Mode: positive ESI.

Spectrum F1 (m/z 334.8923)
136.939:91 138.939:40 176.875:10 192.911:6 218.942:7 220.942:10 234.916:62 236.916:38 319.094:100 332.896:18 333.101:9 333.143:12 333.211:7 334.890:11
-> Reads as inorganic or metal-containing ion. Confidence 0.80. RT = 0.5 min

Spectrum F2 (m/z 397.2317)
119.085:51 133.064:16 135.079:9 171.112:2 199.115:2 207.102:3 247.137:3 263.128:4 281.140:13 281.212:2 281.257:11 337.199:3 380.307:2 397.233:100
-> Candidate ion formulas, none certain: C20H33N2O6+ (score 0.10, explains 84%). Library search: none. RT = 0.8 min

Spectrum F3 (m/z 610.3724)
125.000:2 184.073:84[C5H15NO4P+] 550.324:9 568.340:100 610.371:15[C29H57NO10P+ (precursor)]
-> Tentatively the lipid PC 21:1;O2 (C29H56NO10P, [M+H]+). Confidence 0.64. RT = 1.1 min

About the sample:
Sample origin: Mus musculus
Sample: material: plasma; time: 10 months; treatment: maternal Western high-fat diet, no BPA
Title: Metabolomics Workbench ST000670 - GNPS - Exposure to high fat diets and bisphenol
